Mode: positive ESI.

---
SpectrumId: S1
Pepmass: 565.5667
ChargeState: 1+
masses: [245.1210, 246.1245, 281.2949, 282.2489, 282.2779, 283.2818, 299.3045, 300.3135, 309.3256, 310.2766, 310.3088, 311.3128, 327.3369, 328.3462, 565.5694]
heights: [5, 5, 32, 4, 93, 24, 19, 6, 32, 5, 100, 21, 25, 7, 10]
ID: Likely N-[2-(hexadecanoylamino)ethyl]octadecanamide, CCCCCCCCCCCCCCCCCC(=O)NCCNC(=O)CCCCCCCCCCCCCCC or a close isomer (C36H72N2O2, [M+H]+). Class: Fatty Acyls. Confidence 0.73. Retention time: 6.1 min.
Ranked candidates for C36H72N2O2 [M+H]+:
N-[2-(hexadecanoylamino)ethyl]octadecanamide, CCCCCCCCCCCCCCCCCC(=O)NCCNC(=O)CCCCCCCCCCCCCCC (73%)
something else (27%)
Peak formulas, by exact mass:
565.5694 = precursor
327.3369 = C20H43N2O+
310.3088 = C20H40NO+
309.3256 = C20H41N2+
299.3045 = C18H39N2O+
282.2779 = C18H36NO+
281.2949 = C18H37N2+

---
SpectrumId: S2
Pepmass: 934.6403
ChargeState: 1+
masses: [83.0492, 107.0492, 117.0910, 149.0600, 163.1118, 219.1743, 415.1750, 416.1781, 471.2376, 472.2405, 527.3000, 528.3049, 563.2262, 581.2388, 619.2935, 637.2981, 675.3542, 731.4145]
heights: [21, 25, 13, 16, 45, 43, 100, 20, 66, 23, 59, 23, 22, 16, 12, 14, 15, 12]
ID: [M+NH4]+ of C56H84O10, probably CC(C)(C)c1cc(CCC(=O)OCC(CO)(COC(=O)CCc2cc(C(C)(C)C)c(O)c(C(C)(C)C)c2)COC(=O)CCc2cc(C(C)(C)C)c(O)c(C(C)(C)C)c2)cc(C(C)(C)C)c1O. Confidence 0.73. Retention time: 6.1 min.
Ranked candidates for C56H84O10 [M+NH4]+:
CC(C)(C)c1cc(CCC(=O)OCC(CO)(COC(=O)CCc2cc(C(C)(C)C)c(O)c(C(C)(C)C)c2)COC(=O)CCc2cc(C(C)(C)C)c(O)c(C(C)(C)C)c2)cc(C(C)(C)C)c1O (73%)
something else (27%)
Peak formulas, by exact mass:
637.2981 = C36H45O10+
581.2388 = C32H37O10+
527.3000 = C31H43O7+
471.2376 = C27H35O7+
415.1750 = C23H27O7+
219.1743 = C15H23O+ from *Cc1cc(C(C)(C)C)c(O)c(C(C)(C)C)c1
163.1118 = C11H15O+
149.0600 = C9H9O2+
117.0910 = C6H13O2+
107.0492 = C7H7O+ hydroxybenzyl
83.0492 = C5H7O+

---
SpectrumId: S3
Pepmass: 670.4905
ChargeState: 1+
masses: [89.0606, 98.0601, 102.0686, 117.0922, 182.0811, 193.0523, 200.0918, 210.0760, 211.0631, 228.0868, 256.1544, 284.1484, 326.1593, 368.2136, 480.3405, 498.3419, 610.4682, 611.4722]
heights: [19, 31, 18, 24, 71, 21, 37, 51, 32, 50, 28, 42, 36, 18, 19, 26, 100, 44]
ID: Losses from the precursor: C2H4O2 to 610.4682. Retention time: 6.2 min.

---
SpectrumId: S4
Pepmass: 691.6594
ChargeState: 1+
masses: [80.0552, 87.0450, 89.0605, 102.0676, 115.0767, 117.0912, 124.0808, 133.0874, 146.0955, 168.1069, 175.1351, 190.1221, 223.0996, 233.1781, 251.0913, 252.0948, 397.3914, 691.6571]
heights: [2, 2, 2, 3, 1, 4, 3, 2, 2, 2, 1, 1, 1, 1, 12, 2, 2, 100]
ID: Unassigned. Retention time: 6.2 min.

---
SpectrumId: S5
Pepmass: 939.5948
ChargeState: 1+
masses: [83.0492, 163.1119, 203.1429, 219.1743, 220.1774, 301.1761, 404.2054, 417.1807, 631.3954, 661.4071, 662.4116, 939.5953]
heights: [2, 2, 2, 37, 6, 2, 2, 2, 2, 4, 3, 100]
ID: [M+Na]+ of C56H84O10; best candidate, uncertain: CC(C)(C)c1cc(CCC(=O)OCC(CO)(COC(=O)CCc2cc(C(C)(C)C)c(O)c(C(C)(C)C)c2)COC(=O)CCc2cc(C(C)(C)C)c(O)c(C(C)(C)C)c2)cc(C(C)(C)C)c1O. Confidence 0.50. Retention time: 6.0 min.
Ranked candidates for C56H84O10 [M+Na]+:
CC(C)(C)c1cc(CCC(=O)OCC(CO)(COC(=O)CCc2cc(C(C)(C)C)c(O)c(C(C)(C)C)c2)COC(=O)CCc2cc(C(C)(C)C)c(O)c(C(C)(C)C)c2)cc(C(C)(C)C)c1O (50%)
something else (50%)
Peak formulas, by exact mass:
939.5953 = precursor
417.1807 = C28H26NaO2+
301.1761 = C17H26NaO3+
219.1743 = C15H23O+
203.1429 = C14H19O+
163.1119 = C11H15O+
83.0492 = C5H7O+

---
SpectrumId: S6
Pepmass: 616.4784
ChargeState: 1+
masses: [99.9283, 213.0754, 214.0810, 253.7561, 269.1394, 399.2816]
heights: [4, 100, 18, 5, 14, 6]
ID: Tentative composition C34H66NO8+. Confidence 0.57. Retention time: 6.1 min.
Peak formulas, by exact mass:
269.1394 = C14H21O5+
213.0754 = C10H13O5+

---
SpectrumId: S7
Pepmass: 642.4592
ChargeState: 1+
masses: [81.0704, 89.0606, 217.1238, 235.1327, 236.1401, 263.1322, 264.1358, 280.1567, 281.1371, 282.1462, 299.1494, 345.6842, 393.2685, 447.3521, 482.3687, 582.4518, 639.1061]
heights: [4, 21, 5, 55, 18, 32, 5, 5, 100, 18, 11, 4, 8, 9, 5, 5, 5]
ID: Tentative composition C35H64NO9+. Another ion of the same compound would help confirm this. Confidence 0.65. Retention time: 6.0 min.
Peak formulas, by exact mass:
482.3687 = C24H52NO8+
299.1494 = C15H23O6+
282.1462 = C15H22O5+•
281.1371 = C15H21O5+
236.1401 = C14H20O3+•
235.1327 = C14H19O3+
81.0704 = C6H9+

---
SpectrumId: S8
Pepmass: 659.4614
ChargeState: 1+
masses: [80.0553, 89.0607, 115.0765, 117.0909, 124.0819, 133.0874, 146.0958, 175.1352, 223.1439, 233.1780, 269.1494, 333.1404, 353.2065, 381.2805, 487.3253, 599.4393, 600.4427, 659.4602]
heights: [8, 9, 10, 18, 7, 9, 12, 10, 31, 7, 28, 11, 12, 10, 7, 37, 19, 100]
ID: Losses from the precursor: C2H4O2 to 599.4393. Retention time: 6.1 min.

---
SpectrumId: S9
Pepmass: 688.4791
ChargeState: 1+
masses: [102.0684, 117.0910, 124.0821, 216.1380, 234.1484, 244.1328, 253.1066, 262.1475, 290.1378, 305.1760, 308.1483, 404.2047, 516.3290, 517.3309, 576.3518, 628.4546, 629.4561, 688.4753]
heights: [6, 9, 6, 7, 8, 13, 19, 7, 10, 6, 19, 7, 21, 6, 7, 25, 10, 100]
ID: Tentative composition C38H67NNaO8+. A better scan would help confirm this. Confidence 0.66. Retention time: 6.1 min.
Peak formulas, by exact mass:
688.4753 = precursor
628.4546 = C36H63NNaO6+ (C2H4O2 lost)
576.3518 = C30H51NNaO8+
516.3290 = C28H47NNaO6+
404.2047 = C20H31NNaO6+
305.1760 = C18H25O4+
253.1066 = C13H17O5+
244.1328 = C15H18NO2+
234.1484 = C14H20NO2+
216.1380 = C14H18NO+
117.0910 = C6H13O2+

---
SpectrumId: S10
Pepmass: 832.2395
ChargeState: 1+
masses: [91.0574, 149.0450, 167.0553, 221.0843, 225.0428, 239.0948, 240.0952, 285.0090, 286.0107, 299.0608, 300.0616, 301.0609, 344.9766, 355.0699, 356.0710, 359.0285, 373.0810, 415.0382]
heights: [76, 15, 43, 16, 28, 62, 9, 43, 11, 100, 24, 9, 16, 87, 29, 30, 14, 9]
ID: Reads as siloxane background ion. Confidence 0.95. Retention time: 6.2 min.

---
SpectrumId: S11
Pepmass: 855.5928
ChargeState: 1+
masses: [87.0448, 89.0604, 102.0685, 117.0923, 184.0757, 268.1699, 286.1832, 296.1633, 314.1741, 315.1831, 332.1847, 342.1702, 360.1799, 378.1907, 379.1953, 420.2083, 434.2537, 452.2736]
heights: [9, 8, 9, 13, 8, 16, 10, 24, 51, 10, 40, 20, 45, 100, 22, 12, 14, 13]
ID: Unassigned. Retention time: 6.1 min.

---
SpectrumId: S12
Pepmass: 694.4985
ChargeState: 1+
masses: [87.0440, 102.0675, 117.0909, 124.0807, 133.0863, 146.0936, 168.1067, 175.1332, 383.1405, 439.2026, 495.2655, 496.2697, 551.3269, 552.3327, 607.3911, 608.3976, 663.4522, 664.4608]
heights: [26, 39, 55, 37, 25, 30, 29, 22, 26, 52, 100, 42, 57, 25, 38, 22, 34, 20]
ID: Unknown. Retention time: 5.9 min.

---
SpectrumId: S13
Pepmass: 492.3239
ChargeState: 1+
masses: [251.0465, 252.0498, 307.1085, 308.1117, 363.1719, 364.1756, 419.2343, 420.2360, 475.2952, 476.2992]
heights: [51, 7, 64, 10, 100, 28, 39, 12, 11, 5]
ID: [M+NH4]+ of C28H43O4P; best candidate, uncertain: bis(2,4-ditert-butylphenyl) hydrogen phosphate, CC(C)(C)c1ccc(OP(=O)(O)Oc2ccc(C(C)(C)C)cc2C(C)(C)C)c(C(C)(C)C)c1. Confidence 0.64. Retention time: 6.0 min.
Ranked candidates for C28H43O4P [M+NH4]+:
bis(2,4-ditert-butylphenyl) hydrogen phosphate, CC(C)(C)c1ccc(OP(=O)(O)Oc2ccc(C(C)(C)C)cc2C(C)(C)C)c(C(C)(C)C)c1 (64%)
bis(2,6-ditert-butylphenyl) hydrogen phosphate, CC(C)(C)c1cccc(C(C)(C)C)c1OP(=O)(O)Oc1c(C(C)(C)C)cccc1C(C)(C)C (4%)
bis(3,5-ditert-butylphenyl) hydrogen phosphate, CC(C)(C)c1cc(OP(=O)(O)Oc2cc(C(C)(C)C)cc(C(C)(C)C)c2)cc(C(C)(C)C)c1 (3%)
something else (29%)
Peak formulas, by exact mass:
475.2952 = C28H44O4P+ (NH3 lost)
419.2343 = C24H36O4P+ (C4H11N lost)
363.1719 = C20H28O4P+
307.1085 = C16H20O4P+
251.0465 = C12H12O4P+

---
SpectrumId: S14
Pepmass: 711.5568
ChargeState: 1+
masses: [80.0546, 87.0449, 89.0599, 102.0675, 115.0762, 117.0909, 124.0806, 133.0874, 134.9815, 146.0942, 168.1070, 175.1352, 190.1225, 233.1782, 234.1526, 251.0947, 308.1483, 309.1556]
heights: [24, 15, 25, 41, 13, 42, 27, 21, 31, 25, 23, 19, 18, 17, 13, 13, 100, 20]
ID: Unknown. Retention time: 6.1 min.

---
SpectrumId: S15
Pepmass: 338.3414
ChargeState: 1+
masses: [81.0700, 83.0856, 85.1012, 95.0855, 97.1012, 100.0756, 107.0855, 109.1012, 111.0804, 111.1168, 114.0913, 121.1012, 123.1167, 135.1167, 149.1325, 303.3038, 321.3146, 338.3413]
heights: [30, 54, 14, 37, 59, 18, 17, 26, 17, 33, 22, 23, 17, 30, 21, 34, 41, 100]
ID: Likely formula C22H43NO ([M+H]+, ion C22H44NO+). Confidence 0.98. Retention time: 6.2 min.
Peak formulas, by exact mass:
338.3413 = precursor
321.3146 = C22H41O+ (NH3 lost)
303.3038 = C22H39+ (H2O + NH3 lost)
149.1325 = C11H17+
135.1167 = C10H15+
123.1167 = C9H15+
121.1012 = C9H13+
114.0913 = C6H12NO+
111.1168 = C8H15+
111.0804 = C7H11O+
109.1012 = C8H13+
107.0855 = C8H11+
100.0756 = C5H10NO+
97.1012 = C7H13+
95.0855 = C7H11+
85.1012 = C6H13+
83.0856 = C6H11+
81.0700 = C6H9+

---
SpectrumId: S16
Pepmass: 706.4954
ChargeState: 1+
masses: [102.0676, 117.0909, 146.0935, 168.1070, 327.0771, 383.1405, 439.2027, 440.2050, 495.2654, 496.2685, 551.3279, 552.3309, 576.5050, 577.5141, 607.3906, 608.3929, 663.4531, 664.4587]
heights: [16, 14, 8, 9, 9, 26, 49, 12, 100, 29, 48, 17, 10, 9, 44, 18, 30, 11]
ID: Tentative formulas, best first: C37H74NO7P2+ (90% of fragment height). Retention time: 6.0 min.

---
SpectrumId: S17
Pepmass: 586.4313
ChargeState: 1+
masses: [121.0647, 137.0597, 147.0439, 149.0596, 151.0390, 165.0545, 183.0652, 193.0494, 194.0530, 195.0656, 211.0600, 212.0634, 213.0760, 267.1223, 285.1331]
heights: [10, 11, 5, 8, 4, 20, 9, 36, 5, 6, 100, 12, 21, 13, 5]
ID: Tentative composition C32H60NO8+. Confidence 0.62. Retention time: 6.1 min.
Peak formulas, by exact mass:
285.1331 = C14H21O6+
267.1223 = C14H19O5+
213.0760 = C10H13O5+
211.0600 = C10H11O5+
195.0656 = C10H11O4+
193.0494 = C10H9O4+
183.0652 = C9H11O4+
165.0545 = C9H9O3+
151.0390 = C8H7O3+
149.0596 = C9H9O2+
147.0439 = C9H7O2+
137.0597 = C8H9O2+
121.0647 = C8H9O+

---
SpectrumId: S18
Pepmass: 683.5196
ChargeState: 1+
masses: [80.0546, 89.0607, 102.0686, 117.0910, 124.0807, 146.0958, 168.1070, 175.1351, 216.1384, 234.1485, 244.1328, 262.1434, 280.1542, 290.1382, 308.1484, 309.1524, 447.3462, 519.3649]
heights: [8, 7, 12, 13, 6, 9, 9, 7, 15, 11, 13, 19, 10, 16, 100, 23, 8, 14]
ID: Tentative composition C38H71N2O8+. Another ion of the same compound would help confirm this. Confidence 0.63. Retention time: 6.2 min.
Peak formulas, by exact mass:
519.3649 = C26H51N2O8+
447.3462 = C28H47O4+
308.1484 = C16H22NO5+
290.1382 = C16H20NO4+
280.1542 = C15H22NO4+
262.1434 = C15H20NO3+
244.1328 = C15H18NO2+
234.1485 = C14H20NO2+
216.1384 = C14H18NO+
146.0958 = C10H12N+
117.0910 = C6H13O2+

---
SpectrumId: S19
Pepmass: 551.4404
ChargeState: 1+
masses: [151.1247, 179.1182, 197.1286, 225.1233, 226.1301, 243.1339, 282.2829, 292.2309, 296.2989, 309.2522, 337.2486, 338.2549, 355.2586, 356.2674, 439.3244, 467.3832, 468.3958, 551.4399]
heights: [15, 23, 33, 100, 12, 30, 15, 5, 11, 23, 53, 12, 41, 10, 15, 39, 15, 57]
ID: Tentative composition C32H59N2O5+. Confidence 0.76. Retention time: 6.0 min.
Peak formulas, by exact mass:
551.4399 = precursor
467.3832 = C27H51N2O4+ (C5H8O lost)
355.2586 = C19H35N2O4+
338.2549 = C19H34N2O3+•
337.2486 = C19H33N2O3+
309.2522 = C18H33N2O2+
243.1339 = C11H19N2O4+
226.1301 = C11H18N2O3+•
225.1233 = C11H17N2O3+
197.1286 = C10H17N2O2+
179.1182 = C10H15N2O+

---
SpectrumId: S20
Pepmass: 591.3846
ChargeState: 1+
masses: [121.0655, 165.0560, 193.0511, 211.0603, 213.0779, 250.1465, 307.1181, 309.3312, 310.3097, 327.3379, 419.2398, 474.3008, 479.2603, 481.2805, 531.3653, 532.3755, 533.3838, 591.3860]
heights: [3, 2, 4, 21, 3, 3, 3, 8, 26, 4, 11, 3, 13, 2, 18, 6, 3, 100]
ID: Tentative composition C32H56NaO8+. Another ion of the same compound would help confirm this. Confidence 0.58. Retention time: 6.1 min.
Peak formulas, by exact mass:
591.3860 = precursor
531.3653 = C30H52NaO6+ (C2H4O2 lost)
479.2603 = C24H40NaO8+
419.2398 = C22H36NaO6+
307.1181 = C16H19O6+
211.0603 = C10H11O5+
121.0655 = C8H9O+

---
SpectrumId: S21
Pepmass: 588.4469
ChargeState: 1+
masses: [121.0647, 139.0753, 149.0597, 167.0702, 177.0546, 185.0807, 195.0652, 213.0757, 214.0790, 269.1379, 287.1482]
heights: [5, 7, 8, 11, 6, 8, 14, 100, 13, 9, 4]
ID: Likely formula C32H58O8 ([M+NH4]+, ion C32H62NO8+). Class: Carboxylic acids and derivatives. Confidence 0.88. Retention time: 6.1 min.
Ranked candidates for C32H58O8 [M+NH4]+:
tris(2-ethylhexyl) 2-acetyloxypropane-1,2,3-tricarboxylate, CCCCC(CC)COC(=O)CC(CC(=O)OCC(CC)CCCC)(OC(C)=O)C(=O)OCC(CC)CCCC (27%)
something else (73%)
Peak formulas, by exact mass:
287.1482 = C14H23O6+
269.1379 = C14H21O5+
213.0757 = C10H13O5+
195.0652 = C10H11O4+
185.0807 = C9H13O4+
177.0546 = C10H9O3+
167.0702 = C9H11O3+
149.0597 = C9H9O2+
139.0753 = C8H11O2+
121.0647 = C8H9O+

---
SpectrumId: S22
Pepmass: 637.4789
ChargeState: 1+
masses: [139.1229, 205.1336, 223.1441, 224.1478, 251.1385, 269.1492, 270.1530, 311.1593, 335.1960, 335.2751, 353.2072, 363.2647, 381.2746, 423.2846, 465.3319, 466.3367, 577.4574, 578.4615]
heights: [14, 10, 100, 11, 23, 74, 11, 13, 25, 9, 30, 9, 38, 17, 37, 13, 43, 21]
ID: Losses from the precursor: C2H4O2 to 577.4574. Tentative formulas, best first: C36H65N2O7+ (96% of fragment height). Retention time: 6.0 min.

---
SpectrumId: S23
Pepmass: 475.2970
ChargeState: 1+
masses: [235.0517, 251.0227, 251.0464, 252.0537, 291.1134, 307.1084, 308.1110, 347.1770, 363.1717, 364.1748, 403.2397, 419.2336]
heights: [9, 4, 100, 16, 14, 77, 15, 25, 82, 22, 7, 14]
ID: Likely formula C28H43O4P ([M+H]+, ion C28H44O4P+). Class: Organic phosphoric acids and derivatives. Confidence 0.89. Retention time: 6.1 min.
Ranked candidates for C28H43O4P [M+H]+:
bis(2,4-ditert-butylphenyl) hydrogen phosphate, CC(C)(C)c1ccc(OP(=O)(O)Oc2ccc(C(C)(C)C)cc2C(C)(C)C)c(C(C)(C)C)c1 (30%)
bis(2,6-ditert-butylphenyl) hydrogen phosphate, CC(C)(C)c1cccc(C(C)(C)C)c1OP(=O)(O)Oc1c(C(C)(C)C)cccc1C(C)(C)C (7%)
CC(C)(C)CC(C)(C)c1ccc(OP(=O)(O)Oc2ccc(C(C)(C)CC(C)(C)C)cc2)cc1 (4%)
bis(3,5-ditert-butylphenyl) hydrogen phosphate, CC(C)(C)c1cc(OP(=O)(O)Oc2cc(C(C)(C)C)cc(C(C)(C)C)c2)cc(C(C)(C)C)c1 (3%)
something else (56%)
Peak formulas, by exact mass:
419.2336 = C24H36O4P+ (C4H8 lost)
403.2397 = C24H36O3P+ (C4H8O lost)
363.1717 = C20H28O4P+
347.1770 = C20H28O3P+
307.1084 = C16H20O4P+
291.1134 = C16H20O3P+
252.0537 = C12H13O4P+•
251.0464 = C12H12O4P+
235.0517 = C12H12O3P+

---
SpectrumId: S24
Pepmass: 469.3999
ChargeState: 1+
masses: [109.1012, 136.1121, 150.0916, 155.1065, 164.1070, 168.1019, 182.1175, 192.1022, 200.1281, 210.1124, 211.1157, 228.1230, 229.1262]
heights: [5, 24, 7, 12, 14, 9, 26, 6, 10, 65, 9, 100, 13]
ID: Tentative formulas, best first: C27H53N2O4+ (77% of fragment height). Retention time: 6.0 min.

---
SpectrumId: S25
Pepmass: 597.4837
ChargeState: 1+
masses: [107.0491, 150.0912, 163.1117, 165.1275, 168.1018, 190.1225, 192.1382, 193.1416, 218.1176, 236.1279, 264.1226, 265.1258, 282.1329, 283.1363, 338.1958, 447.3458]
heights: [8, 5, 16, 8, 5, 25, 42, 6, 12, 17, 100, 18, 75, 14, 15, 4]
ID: Tentative composition C39H65O4+. A better scan would help confirm this. Much of the strong signal is not assigned to this ion. Retention time: 6.2 min.

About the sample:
Sample origin: Zea mays with Bacillus subtilis
Instrument: Q-Exactive
Preparation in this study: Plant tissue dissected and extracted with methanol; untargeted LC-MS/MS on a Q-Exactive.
Extract: methanol
Treatment: Bacillus subtilis inoculation
Material: corn plant tissue
Study: Corn-Bacillus Interaction V
